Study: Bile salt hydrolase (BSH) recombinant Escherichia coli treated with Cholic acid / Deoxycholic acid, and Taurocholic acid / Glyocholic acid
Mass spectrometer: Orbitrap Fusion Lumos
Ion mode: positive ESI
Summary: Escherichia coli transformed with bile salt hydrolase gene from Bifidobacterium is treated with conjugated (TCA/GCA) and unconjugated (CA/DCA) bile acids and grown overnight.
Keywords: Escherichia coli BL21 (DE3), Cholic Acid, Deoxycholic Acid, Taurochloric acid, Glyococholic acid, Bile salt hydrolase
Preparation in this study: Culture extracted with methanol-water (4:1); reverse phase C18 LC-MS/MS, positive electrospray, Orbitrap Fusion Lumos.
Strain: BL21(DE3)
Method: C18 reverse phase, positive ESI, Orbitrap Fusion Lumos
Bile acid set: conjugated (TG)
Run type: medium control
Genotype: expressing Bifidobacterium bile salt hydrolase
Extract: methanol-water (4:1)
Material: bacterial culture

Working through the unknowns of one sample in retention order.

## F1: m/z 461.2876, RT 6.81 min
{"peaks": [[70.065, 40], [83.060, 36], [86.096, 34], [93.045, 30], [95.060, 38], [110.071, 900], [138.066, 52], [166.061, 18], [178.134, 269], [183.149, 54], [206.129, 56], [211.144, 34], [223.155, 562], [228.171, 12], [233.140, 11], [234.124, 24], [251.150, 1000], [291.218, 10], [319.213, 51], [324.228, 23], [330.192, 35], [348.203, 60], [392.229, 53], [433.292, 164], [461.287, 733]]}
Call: Ranked ion formulas (unconfirmed): C23H37N6O4+, score 0.30. Mass differences fit CO to 433.292. Low-mass fragments fit 138.066 C6H8N3O+, 110.071 C5H8N3+.

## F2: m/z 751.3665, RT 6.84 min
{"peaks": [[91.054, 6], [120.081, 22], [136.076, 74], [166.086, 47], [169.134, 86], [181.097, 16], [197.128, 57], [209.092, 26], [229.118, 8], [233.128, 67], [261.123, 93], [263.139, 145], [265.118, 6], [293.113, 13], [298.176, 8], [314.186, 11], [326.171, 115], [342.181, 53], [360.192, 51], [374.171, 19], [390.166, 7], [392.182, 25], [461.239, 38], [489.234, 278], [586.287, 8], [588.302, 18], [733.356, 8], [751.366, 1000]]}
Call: Likely CC(C)C(NC(=O)C1CCCN1C(=O)C(N)Cc1ccc(O)cc1)C(=O)NC(CCC(=O)O)C(=O)N1CCCC1C(=O)NC(Cc1ccccc1)C(=O)O or a close isomer (C38H50N6O10, [M+H]+). Estimated probability 0.79.
Ranked candidates for C38H50N6O10 [M+H]+: CC(C)C(NC(=O)C1CCCN1C(=O)C(N)Cc1ccc(O)cc1)C(=O)NC(CCC(=O)O)C(=O)N1CCCC1C(=O)NC(Cc1ccccc1)C(=O)O: 0.79 | not listed: 0.21
Peak assignments: 120.081 = C8H10N+ | 136.076 = C8H10NO+ | 166.086 = C9H12NO2+ | 169.134 = C9H17N2O+ | 181.097 = C9H13N2O2+ | 197.128 = C10H17N2O2+ | 209.092 = C10H13N2O3+ | 233.128 = C13H17N2O2+ | 261.123 = C14H17N2O3+ | 263.139 = C14H19N2O3+ | 293.113 = C14H17N2O5+ | 314.186 = C18H24N3O2+ | 326.171 = C15H24N3O5+ | 342.181 = C19H24N3O3+ | 360.192 = C19H26N3O4+ | 374.171 = C19H24N3O5+ | 392.182 = C19H26N3O6+ | 461.239 = C23H33N4O6+ | 489.234 = C24H33N4O7+ | 588.302 = C29H42N5O8+ | 751.366 = C38H51N6O10+ (precursor)

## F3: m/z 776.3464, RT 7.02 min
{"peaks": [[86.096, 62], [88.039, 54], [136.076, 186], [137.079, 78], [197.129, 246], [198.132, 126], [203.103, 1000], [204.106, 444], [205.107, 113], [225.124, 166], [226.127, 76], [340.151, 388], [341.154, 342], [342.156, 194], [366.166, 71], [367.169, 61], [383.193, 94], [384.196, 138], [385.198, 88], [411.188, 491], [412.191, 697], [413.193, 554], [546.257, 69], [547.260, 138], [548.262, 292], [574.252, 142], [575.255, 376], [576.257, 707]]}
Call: C35H50N7O13+; most likely C35H49N7O13 as [M+H]+. No structure assigned. Estimated probability 0.89.
Peak assignments: 86.096 = C5H12N+ | 88.039 = C3H6NO2+ | 136.076 = C8H10NO+ | 197.129 = C10H17N2O2+ | 203.103 = C8H15N2O4+ | 225.124 = C11H17N2O3+ | 341.154 = C24H21O2+ | 342.156 = C17H20N5O3+ | 367.169 = C26H23O2+ | 383.193 = C17H27N4O6+ | 384.196 = C26H26NO2+ | 385.198 = C19H25N6O3+ | 411.188 = C18H27N4O7+ | 413.193 = C20H25N6O4+ | 546.257 = C26H36N5O8+ | 547.260 = C23H39N4O11+ | 548.262 = C28H34N7O5+ | 575.255 = C24H39N4O12+

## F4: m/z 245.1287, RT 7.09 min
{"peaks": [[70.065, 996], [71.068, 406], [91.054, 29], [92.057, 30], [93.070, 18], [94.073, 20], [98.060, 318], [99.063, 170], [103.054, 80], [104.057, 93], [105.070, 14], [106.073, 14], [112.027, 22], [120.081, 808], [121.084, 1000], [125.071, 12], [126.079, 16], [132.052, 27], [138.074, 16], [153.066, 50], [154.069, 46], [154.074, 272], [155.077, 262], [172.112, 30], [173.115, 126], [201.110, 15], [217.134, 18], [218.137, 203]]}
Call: Likely cyclo(L-Phe-D-Pro), O=C1NC(Cc2ccccc2)C(=O)N2CCCC12 or a close isomer (C14H16N2O2, [M+H]+). Estimated probability 0.87.
Ranked candidates for C14H16N2O2 [M+H]+: cyclo(L-Phe-D-Pro), O=C1NC(Cc2ccccc2)C(=O)N2CCCC12: 0.87 | not listed: 0.13
Peak assignments: 70.065 = C4H8N+ | 98.060 = C5H8NO+ | 103.054 = C8H7+ | 120.081 = C8H10N+ | 153.066 = C7H9N2O2+ (loss of C7H8) | 154.074 = C7H10N2O2+•

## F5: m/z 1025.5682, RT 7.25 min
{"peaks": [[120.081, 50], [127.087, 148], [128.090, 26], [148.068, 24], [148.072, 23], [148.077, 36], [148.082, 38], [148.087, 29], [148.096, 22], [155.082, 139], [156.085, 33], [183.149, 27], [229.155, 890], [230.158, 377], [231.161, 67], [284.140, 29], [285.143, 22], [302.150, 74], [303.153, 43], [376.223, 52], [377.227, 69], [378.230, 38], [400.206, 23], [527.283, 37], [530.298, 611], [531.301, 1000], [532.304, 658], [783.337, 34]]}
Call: Low-mass fragments fit 155.082 C7H11N2O2+, 127.087 C6H11N2O+, 120.081 C8H10N+.

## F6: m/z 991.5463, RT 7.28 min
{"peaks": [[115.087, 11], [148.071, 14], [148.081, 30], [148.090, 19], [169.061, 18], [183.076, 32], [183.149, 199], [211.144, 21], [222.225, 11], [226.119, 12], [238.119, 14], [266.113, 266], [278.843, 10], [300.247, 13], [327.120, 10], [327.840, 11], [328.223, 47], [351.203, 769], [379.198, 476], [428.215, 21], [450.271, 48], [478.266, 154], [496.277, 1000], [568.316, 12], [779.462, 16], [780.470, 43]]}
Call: Tentative composition C46H75N10O14+. Estimated probability 0.81.
Peak assignments: 183.149 = C10H19N2O+ | 266.113 = C12H16N3O4+ | 328.223 = C16H30N3O4+ | 351.203 = C17H27N4O4+ | 780.470 = C34H66N7O13+

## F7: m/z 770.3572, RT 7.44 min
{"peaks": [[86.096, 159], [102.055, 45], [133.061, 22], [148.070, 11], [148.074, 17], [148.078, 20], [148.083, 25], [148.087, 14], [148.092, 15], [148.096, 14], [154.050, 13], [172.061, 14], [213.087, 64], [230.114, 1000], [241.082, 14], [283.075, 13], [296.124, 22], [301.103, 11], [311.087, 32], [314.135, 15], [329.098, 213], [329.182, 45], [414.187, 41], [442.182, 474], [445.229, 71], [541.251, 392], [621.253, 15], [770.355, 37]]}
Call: C33H52N7O14+; most likely C33H51N7O14 as [M+H]+. No structure assigned. Estimated probability 0.77.
Peak assignments: 86.096 = C5H12N+ | 102.055 = C4H8NO2+ | 213.087 = C9H13N2O4+ | 230.114 = C9H16N3O4+ | 329.098 = C13H17N2O8+ | 329.182 = C14H25N4O5+ | 541.251 = C24H37N4O10+ | 770.355 = C33H52N7O14+ (precursor)

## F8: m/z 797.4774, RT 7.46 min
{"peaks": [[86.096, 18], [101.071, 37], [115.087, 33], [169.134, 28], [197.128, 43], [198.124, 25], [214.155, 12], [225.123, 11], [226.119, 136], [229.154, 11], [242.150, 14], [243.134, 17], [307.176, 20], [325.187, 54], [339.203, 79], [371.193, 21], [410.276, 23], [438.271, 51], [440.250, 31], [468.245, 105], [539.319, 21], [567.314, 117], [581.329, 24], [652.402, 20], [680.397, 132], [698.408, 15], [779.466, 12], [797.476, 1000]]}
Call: C37H65N8O11+; most likely C37H64N8O11 as [M+H]+. No structure assigned. Estimated probability 0.84.
Peak assignments: 86.096 = C5H12N+ | 101.071 = C4H9N2O+ | 115.087 = C5H11N2O+ | 169.134 = C9H17N2O+ | 197.128 = C10H17N2O2+ | 198.124 = C9H16N3O2+ | 214.155 = C10H20N3O2+ | 225.123 = C11H17N2O3+ | 226.119 = C10H16N3O3+ | 229.154 = C11H21N2O3+ | 242.150 = C11H20N3O3+ | 243.134 = C11H19N2O4+ | 307.176 = C15H23N4O3+ | 325.187 = C15H25N4O4+ | 339.203 = C16H27N4O4+ | 371.193 = C16H27N4O6+ | 410.276 = C20H36N5O4+ | 438.271 = C21H36N5O5+ | 440.250 = C20H34N5O6+ | 468.245 = C21H34N5O7+ | 567.314 = C26H43N6O8+ | 581.329 = C27H45N6O8+ | 652.402 = C31H54N7O8+ | 680.397 = C32H54N7O9+ | 698.408 = C32H56N7O10+ (loss of C5H9NO) | 779.466 = C37H63N8O10+ (loss of H2O) | 797.476 = C37H65N8O11+ (precursor)

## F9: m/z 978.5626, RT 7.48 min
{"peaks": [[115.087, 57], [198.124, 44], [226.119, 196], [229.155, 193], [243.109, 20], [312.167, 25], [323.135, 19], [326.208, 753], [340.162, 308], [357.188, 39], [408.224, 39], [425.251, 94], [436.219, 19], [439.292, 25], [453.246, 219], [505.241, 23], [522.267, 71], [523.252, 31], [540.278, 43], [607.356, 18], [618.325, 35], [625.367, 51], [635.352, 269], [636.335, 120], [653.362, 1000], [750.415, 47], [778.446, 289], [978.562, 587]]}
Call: C45H76N11O13+; most likely C45H75N11O13 as [M+H]+. No structure assigned. Estimated probability 0.78.
Peak assignments: 115.087 = C5H11N2O+ | 198.124 = C9H16N3O2+ | 226.119 = C10H16N3O3+ | 229.155 = C11H21N2O3+ | 326.208 = C16H28N3O4+ | 978.562 = C45H76N11O13+ (precursor)

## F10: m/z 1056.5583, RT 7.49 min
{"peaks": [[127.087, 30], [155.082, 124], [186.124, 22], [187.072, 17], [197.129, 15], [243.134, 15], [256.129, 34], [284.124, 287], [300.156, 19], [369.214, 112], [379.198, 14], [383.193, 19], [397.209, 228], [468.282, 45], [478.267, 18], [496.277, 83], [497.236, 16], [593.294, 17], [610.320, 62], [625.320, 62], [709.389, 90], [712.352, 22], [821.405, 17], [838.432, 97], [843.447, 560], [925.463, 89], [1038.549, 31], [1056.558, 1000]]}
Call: C46H78N11O17+; most likely C46H77N11O17 as [M+H]+. No structure assigned. Estimated probability 0.82.
Peak assignments: 127.087 = C6H11N2O+ | 155.082 = C7H11N2O2+ | 256.129 = C11H18N3O4+ | 1038.549 = C46H76N11O16+ (loss of H2O) | 1056.558 = C46H78N11O17+ (precursor)

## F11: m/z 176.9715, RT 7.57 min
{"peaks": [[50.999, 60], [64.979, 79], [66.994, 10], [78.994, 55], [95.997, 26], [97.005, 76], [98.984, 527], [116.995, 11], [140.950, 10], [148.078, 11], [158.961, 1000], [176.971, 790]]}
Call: [M+H]+ of CH6O6P2; best candidate, uncertain: Medronic acid, O=P(O)(O)CP(=O)(O)O. Class: Organic phosphonic acids and derivatives. Estimated probability 0.65.
Ranked candidates for CH6O6P2 [M+H]+: Medronic acid, O=P(O)(O)CP(=O)(O)O: 0.65 | not listed: 0.35
Peak assignments: 97.005 = CH6O3P+ (loss of HPO3) | 158.961 = CH5O5P2+ (loss of H2O) | 176.971 = CH7O6P2+ (precursor)

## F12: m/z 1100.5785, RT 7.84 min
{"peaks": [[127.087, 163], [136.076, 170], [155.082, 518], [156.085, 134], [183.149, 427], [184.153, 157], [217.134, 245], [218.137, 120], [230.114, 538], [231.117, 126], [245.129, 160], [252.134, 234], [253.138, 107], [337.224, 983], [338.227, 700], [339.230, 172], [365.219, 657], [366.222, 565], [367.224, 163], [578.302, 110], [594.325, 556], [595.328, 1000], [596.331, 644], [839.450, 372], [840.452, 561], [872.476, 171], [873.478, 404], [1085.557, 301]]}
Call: Tentative composition C55H78N11O13+. Estimated probability 0.78.
Peak assignments: 127.087 = C6H11N2O+ | 136.076 = C8H10NO+ | 155.082 = C7H11N2O2+ | 183.149 = C10H19N2O+ | 217.134 = C13H17N2O+ | 230.114 = C9H16N3O4+ | 245.129 = C14H17N2O2+ | 252.134 = C12H18N3O3+ | 337.224 = C17H29N4O3+ | 366.222 = C27H28N+

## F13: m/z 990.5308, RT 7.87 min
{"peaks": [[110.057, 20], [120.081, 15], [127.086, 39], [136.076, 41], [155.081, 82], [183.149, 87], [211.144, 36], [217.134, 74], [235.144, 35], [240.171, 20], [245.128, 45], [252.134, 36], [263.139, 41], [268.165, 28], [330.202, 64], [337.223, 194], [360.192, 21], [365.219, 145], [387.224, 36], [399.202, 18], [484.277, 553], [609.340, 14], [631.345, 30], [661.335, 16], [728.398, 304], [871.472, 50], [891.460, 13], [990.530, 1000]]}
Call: C50H72N9O12+; most likely C50H71N9O12 as [M+H]+. No structure assigned. Estimated probability 0.80.
Peak assignments: 127.086 = C6H11N2O+ | 136.076 = C8H10NO+ | 155.081 = C7H11N2O2+ | 183.149 = C10H19N2O+ | 211.144 = C11H19N2O2+ | 217.134 = C13H17N2O+ | 235.144 = C13H19N2O2+ | 245.128 = C14H17N2O2+ | 252.134 = C12H18N3O3+ | 263.139 = C14H19N2O3+ | 268.165 = C13H22N3O3+ | 330.202 = C15H28N3O5+ | 337.223 = C17H29N4O3+ | 728.398 = C36H54N7O9+ | 871.472 = C46H63N8O9+ | 990.530 = C50H72N9O12+ (precursor)

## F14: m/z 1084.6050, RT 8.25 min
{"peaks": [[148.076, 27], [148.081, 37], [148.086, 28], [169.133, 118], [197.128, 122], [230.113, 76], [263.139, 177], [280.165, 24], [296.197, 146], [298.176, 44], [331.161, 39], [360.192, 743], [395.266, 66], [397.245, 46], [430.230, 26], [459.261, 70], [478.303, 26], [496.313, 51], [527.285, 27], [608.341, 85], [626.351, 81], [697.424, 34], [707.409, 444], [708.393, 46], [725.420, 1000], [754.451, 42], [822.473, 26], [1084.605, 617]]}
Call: [M+H]+ of C52H81N11O14; a weak lead is CC(C)C(NC(=O)C(NC(=O)C1CCCN1C(=O)C(NC(=O)C(CCC(N)=O)NC(=O)C(N)C(C)O)C(C)O)C(C)C)C(=O)NC(C(=O)N1CCCC1C(=O)N1CCCC1C(=O)NC(Cc1ccccc1)C(=O)O)C(C)C or something close to it. Estimated probability 0.51.
Ranked candidates for C52H81N11O14 [M+H]+: CC(C)C(NC(=O)C(NC(=O)C1CCCN1C(=O)C(NC(=O)C(CCC(N)=O)NC(=O)C(N)C(C)O)C(C)O)C(C)C)C(=O)NC(C(=O)N1CCCC1C(=O)N1CCCC1C(=O)NC(Cc1ccccc1)C(=O)O)C(C)C: 0.15 | not listed: 0.85
Peak assignments: 169.133 = C9H17N2O+ | 197.128 = C10H17N2O2+ | 230.113 = C9H16N3O4+ | 263.139 = C14H19N2O3+ | 296.197 = C15H26N3O3+ | 298.176 = C14H24N3O4+ | 1084.605 = C52H82N11O14+ (precursor)

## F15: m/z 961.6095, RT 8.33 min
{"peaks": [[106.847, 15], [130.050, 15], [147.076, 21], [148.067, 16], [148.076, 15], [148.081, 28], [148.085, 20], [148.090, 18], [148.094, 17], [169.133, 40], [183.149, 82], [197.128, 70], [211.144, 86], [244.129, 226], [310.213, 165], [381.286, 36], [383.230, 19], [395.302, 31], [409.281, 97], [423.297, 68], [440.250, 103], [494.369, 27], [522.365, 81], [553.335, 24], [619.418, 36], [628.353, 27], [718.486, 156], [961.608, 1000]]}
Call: Tentative composition C47H81N10O11+. Estimated probability 0.59.
Peak assignments: 130.050 = C5H8NO3+ | 147.076 = C5H11N2O3+ | 169.133 = C9H17N2O+ | 183.149 = C10H19N2O+ | 197.128 = C10H17N2O2+ | 211.144 = C11H19N2O2+ | 244.129 = C10H18N3O4+ | 310.213 = C16H28N3O3+ | 381.286 = C20H37N4O3+ | 395.302 = C21H39N4O3+ | 628.353 = C27H48N8O9+• | 961.608 = C47H81N10O11+ (precursor)

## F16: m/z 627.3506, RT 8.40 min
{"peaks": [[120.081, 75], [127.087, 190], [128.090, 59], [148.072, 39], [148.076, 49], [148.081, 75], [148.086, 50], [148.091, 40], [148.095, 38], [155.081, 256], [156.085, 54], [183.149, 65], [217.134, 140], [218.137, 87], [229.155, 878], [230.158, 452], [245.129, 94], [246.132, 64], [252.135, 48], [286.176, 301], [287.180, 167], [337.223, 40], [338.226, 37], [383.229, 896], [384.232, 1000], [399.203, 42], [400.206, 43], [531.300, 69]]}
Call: [M+H]+ of C32H46N6O7; a weak lead is Isoleucine, L-prolyl-phenylalanyl-prolylglycyl-prolyl-, CCC(C)C(NC(=O)C1CCCN1C(=O)CNC(=O)C1CCCN1C(=O)C(Cc1ccccc1)NC(=O)C1CCCN1)C(=O)O or something close to it. Estimated probability 0.66.
Ranked candidates for C32H46N6O7 [M+H]+: Isoleucine, L-prolyl-phenylalanyl-prolylglycyl-prolyl-, CCC(C)C(NC(=O)C1CCCN1C(=O)CNC(=O)C1CCCN1C(=O)C(Cc1ccccc1)NC(=O)C1CCCN1)C(=O)O: 0.66 | not listed: 0.34
Peak assignments: 120.081 = C8H10N+ | 127.087 = C6H11N2O+ | 155.081 = C7H11N2O2+ | 183.149 = C10H19N2O+ | 217.134 = C13H17N2O+ | 229.155 = C11H21N2O3+ | 245.129 = C14H17N2O2+ | 252.135 = C12H18N3O3+ | 286.176 = C13H24N3O4+ | 287.180 = C22H23+ | 337.223 = C17H29N4O3+ | 383.229 = C18H31N4O5+ | 384.232 = C27H30NO+ | 399.203 = C21H27N4O4+

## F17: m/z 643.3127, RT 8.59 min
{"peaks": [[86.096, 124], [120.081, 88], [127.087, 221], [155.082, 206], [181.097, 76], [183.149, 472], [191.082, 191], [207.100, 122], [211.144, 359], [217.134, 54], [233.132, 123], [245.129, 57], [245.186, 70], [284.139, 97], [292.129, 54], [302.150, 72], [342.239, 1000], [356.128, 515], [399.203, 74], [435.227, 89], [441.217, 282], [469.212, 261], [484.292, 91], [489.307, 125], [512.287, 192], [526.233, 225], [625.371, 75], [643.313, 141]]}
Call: Ranked ion formulas (unconfirmed): C36H43N4O7+, score 0.20; C28H47N6O9S+, score 0.08. Low-mass fragments fit 155.082 C7H11N2O2+, 127.087 C6H11N2O+, 120.081 C8H10N+, 86.096 C5H12N+.

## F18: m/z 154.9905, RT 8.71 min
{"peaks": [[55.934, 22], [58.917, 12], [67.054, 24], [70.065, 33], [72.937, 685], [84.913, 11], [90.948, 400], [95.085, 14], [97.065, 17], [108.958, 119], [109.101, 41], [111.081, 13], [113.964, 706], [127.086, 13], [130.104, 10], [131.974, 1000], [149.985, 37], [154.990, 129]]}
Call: Reads as inorganic or metal-containing ion. Estimated probability 0.80.

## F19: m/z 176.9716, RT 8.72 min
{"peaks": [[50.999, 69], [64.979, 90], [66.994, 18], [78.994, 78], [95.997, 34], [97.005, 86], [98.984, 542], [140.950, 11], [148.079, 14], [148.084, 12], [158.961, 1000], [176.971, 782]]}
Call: [M+H]+ of CH6O6P2; best candidate, uncertain: Medronic acid, O=P(O)(O)CP(=O)(O)O. Class: Organic phosphonic acids and derivatives. Estimated probability 0.65.
Ranked candidates for CH6O6P2 [M+H]+: Medronic acid, O=P(O)(O)CP(=O)(O)O: 0.65 | not listed: 0.35
Peak assignments: 97.005 = CH6O3P+ (loss of HPO3) | 158.961 = CH5O5P2+ (loss of H2O) | 176.971 = CH7O6P2+ (precursor)
